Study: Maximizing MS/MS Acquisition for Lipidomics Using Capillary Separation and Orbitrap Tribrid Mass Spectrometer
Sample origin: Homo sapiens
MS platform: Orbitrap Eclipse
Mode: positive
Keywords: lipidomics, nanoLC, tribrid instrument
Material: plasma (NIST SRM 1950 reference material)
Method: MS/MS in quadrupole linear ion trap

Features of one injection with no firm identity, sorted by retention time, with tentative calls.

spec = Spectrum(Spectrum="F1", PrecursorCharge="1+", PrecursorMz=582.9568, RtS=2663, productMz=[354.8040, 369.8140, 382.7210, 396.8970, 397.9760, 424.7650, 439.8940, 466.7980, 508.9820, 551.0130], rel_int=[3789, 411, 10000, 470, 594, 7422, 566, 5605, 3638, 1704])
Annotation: Reads as inorganic or metal-containing ion. Estimated probability 0.65.

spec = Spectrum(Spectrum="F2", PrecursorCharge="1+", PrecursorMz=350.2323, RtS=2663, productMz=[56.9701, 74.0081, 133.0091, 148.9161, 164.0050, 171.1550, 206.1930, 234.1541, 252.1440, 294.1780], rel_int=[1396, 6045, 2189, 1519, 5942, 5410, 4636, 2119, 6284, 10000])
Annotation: Tentative composition C20H32NO4+. Much of the strong signal is not assigned to this ion.

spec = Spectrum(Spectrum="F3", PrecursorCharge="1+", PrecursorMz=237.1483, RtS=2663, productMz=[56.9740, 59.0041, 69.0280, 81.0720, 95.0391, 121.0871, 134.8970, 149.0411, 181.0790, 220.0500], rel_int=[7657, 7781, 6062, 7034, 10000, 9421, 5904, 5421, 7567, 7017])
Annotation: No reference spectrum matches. No formula scored well.

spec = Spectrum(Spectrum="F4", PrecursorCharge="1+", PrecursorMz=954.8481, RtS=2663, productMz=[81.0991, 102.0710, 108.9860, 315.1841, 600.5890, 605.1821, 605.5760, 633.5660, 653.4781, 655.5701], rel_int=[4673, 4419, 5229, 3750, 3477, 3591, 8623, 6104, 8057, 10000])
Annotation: The ion is C61H112NO6+. Much of the strong signal is not assigned to this ion.

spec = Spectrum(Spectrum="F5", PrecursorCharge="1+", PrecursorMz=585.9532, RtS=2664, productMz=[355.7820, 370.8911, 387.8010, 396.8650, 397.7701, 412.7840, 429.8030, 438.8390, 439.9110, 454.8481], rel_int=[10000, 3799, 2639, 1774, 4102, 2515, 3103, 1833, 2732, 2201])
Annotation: Reads as inorganic or metal-containing ion. Estimated probability 0.65.

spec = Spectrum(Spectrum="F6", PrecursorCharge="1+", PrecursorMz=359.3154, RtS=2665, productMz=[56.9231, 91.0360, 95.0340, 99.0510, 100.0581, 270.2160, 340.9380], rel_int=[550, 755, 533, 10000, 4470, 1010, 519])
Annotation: Tentative composition C21H43O4+. Much of the strong signal is not assigned to this ion.

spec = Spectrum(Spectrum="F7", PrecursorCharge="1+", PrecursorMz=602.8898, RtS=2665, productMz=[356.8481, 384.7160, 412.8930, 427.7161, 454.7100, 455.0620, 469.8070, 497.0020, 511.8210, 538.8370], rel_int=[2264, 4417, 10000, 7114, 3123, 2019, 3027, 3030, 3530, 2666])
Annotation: Reads as inorganic or metal-containing ion. Estimated probability 0.65.

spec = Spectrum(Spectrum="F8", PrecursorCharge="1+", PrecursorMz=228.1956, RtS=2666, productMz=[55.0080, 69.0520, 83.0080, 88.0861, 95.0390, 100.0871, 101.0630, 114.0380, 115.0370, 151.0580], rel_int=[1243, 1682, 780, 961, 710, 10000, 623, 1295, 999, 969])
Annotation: Tentative composition C13H26NO2+. Estimated probability 0.85.

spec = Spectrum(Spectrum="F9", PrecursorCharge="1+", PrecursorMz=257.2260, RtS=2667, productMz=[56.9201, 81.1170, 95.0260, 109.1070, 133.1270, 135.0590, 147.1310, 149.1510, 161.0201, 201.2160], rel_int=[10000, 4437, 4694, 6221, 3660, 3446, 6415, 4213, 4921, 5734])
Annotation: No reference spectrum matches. No formula scored well.

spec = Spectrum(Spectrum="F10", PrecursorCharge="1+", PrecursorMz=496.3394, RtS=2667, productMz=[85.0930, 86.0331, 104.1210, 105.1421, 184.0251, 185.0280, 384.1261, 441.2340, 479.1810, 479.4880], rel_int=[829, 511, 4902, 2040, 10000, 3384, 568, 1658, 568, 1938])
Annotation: The ion is C24H51NO7P+. A better scan would help confirm this. Much of the strong signal is not assigned to this ion.

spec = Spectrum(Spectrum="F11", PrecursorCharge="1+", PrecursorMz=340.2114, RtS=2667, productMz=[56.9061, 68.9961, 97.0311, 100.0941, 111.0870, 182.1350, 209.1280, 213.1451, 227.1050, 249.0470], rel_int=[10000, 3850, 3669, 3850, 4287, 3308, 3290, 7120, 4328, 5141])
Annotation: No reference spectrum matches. No formula scored well.

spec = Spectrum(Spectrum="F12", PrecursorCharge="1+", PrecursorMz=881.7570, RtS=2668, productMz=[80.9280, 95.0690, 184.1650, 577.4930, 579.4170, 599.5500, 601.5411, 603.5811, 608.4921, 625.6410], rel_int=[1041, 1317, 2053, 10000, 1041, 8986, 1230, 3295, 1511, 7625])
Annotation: Tentative composition C57H101O6+. This ion alone may not settle the call.

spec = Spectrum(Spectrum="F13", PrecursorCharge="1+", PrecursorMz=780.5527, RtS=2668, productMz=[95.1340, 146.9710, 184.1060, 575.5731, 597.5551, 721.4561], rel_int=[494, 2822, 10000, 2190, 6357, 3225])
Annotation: Tentative composition C44H79NO8P+.

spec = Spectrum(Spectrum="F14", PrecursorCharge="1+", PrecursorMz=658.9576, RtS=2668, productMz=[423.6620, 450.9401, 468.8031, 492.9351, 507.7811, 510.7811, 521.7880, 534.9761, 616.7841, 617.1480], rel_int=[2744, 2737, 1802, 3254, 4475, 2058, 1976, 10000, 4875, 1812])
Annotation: Reads as inorganic or metal-containing ion. Estimated probability 0.65.

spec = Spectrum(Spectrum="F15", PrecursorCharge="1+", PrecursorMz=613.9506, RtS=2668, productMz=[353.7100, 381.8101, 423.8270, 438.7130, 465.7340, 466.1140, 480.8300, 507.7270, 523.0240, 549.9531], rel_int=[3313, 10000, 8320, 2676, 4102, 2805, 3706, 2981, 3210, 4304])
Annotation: Reads as inorganic or metal-containing ion. Estimated probability 0.65.
